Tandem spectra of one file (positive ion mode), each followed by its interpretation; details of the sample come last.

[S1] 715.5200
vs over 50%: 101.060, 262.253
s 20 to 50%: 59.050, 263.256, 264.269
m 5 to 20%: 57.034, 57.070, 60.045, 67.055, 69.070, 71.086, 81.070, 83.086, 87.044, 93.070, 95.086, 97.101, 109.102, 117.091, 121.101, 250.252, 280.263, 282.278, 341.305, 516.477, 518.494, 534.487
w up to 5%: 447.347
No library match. No formula scored well. Fragments with one fitting formula: 121.101 C9H13+, 109.102 C8H13+, 97.101 C7H13+, 95.086 C7H11+, 93.070 C7H9+, 87.044 C4H7O2+, 83.086 C6H11+, 81.070 C6H9+, 71.086 C5H11+, 69.070 C5H9+, 67.055 C5H7+, 60.045 C2H6NO+, 59.050 C3H7O+, 57.070 C4H9+, 57.034 C3H5O+. tR 5.8 min.

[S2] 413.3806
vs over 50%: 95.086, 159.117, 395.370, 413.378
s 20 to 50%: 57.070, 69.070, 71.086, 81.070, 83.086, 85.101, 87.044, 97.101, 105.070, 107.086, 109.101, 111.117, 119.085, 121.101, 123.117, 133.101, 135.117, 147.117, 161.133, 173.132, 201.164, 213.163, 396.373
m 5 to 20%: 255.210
Composition C29H49O+; not identified further. Class: Steroids and steroid derivatives. Confidence 0.99. tR 5.5 min.
Chance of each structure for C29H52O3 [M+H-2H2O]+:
  CCC(CCC(C)C1CCC2C3CC(O)C4(O)CC(O)CCC4(C)C3CCC12C)C(C)C (0.06)
  CCC(CCC(C)C1CCC2C3C(O)CC4(O)CC(O)CCC4(C)C3CCC12C)C(C)C (0.04)
  not listed (0.90)
Peaks:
  57.070 C4H9+
  69.070 C5H9+
  71.086 C5H11+
  81.070 C6H9+
  83.086 C6H11+
  85.101 C6H13+
  95.086 C7H11+
  97.101 C7H13+
  105.070 C8H9+
  107.086 C8H11+
  109.101 C8H13+
  111.117 C8H15+
  119.085 C9H11+
  121.101 C9H13+
  123.117 C9H15+
  133.101 C10H13+
  135.117 C10H15+
  147.117 C11H15+
  159.117 C12H15+
  161.133 C12H17+
  173.132 C13H17+
  201.164 C15H21+
  213.163 C16H21+
  255.210 C19H27+
  413.378 C29H49O+ precursor

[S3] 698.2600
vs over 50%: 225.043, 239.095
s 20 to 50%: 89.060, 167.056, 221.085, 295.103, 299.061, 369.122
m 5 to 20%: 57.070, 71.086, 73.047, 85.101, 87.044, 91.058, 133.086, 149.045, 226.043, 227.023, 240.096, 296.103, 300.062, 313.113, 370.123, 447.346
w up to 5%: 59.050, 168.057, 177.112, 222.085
Likely siloxane background ion. Confidence 0.95. tR 5.6 min.

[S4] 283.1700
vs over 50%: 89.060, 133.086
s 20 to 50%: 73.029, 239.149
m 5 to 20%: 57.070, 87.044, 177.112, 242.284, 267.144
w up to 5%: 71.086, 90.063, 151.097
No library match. No formula scored well. Fragments with one fitting formula: 89.060 C4H9O2+, 87.044 C4H7O2+, 73.029 C3H5O2+, 57.070 C4H9+. Often a marker: 89.060 (polyethylene glycol unit); isomers are possible. tR 5.5 min.

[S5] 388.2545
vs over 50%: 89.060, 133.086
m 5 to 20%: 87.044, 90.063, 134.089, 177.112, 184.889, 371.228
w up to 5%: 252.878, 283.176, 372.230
[M+NH4]+ of C16H34O9, probably Octaethylene glycol, OCCOCCOCCOCCOCCOCCOCCOCCO. Confidence 0.90. tR 6.9 min.
Chance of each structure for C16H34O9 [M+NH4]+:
  Octaethylene glycol, OCCOCCOCCOCCOCCOCCOCCOCCO (0.90)
  not listed (0.10)
Peaks:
  87.044 C4H7O2+
  89.060 C4H9O2+ (*CCOCCO)
  133.086 C6H13O3+ (*CCOCCOCCO)
  177.112 C8H17O4+ (*CCOCCOCCOCCO)
  371.228 C16H35O9+ (NH3 lost)

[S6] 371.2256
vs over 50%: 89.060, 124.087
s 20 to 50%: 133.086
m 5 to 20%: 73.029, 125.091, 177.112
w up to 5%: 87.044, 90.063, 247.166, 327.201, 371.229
Composition C16H35O9+; not identified further. Confidence 0.98. tR 7.7 min.
Peaks:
  73.029 C3H5O2+
  89.060 C4H9O2+
  133.086 C6H13O3+
  177.112 C8H17O4+
  371.229 C16H35O9+ precursor

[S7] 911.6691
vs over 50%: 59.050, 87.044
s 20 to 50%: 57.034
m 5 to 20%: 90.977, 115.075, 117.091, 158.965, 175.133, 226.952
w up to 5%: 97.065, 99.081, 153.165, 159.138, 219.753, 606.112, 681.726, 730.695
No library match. No formula scored well. Fragments with one fitting formula: 87.044 C4H7O2+, 59.050 C3H7O+, 57.034 C3H5O+. tR 6.8 min.

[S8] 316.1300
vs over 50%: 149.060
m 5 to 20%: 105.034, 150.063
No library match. Formula candidates: C16H18N3O4+ (70% of fragment height). tR 7.9 min.

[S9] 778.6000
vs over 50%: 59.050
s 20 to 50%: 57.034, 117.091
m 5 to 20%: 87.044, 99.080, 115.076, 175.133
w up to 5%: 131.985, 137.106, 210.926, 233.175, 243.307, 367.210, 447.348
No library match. No formula scored well. Fragments with one fitting formula: 87.044 C4H7O2+, 59.050 C3H7O+, 57.034 C3H5O+. tR 6.4 min.

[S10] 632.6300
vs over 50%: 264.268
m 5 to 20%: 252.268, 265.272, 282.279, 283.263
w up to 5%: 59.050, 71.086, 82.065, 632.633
Likely the lipid Cer 42:1;O2 (C42H83NO3, [M+H-H2O]+). Confidence 0.80. tR 6.0 min.
Peaks:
  82.065 C5H8N+
  252.268 C17H34N+
  264.268 C18H34N+
  282.279 C18H36NO+
  283.263 C18H35O2+
  632.633 C42H82NO2+ precursor

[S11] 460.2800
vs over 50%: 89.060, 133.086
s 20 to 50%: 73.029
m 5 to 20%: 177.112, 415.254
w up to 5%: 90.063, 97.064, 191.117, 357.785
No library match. Formula candidates: C25H38N3O5+ (84% of fragment height). Fragments with one fitting formula: 89.060 C4H9O2+, 73.029 C3H5O2+. Often a marker: 89.060 (polyethylene glycol unit); isomers are possible. tR 8.3 min.

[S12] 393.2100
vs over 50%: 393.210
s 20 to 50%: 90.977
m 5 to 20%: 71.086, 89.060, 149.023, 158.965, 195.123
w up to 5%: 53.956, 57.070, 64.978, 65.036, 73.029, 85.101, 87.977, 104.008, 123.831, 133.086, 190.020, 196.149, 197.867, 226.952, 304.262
Composition C16H34NaO9+; not identified further. This ion alone may not settle the call. tR 7.3 min.

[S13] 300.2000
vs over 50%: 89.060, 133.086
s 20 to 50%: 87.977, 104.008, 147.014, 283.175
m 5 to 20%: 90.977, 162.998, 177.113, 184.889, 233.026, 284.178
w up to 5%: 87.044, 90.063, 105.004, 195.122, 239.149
[M+NH4]+ of C12H26O7, probably Hexaethylene glycol, OCCOCCOCCOCCOCCOCCO. Class: Organooxygen compounds. Confidence 0.71. tR 6.7 min.
Chance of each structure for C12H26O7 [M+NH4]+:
  Hexaethylene glycol, OCCOCCOCCOCCOCCOCCO (0.71)
  not listed (0.29)
Peaks:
  87.044 C4H7O2+
  89.060 C4H9O2+ (*CCOCCO)
  133.086 C6H13O3+ (*CCOCCOCCO)
  283.175 C12H27O7+ (NH3 lost)

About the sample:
Organism or sample type: Homo sapiens
MS platform: Q Exactive
Study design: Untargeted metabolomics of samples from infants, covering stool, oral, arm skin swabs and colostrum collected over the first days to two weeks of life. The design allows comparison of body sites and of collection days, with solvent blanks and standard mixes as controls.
Extract: ethanol-water (9:1)
Time: day 5
Material: feces
Method: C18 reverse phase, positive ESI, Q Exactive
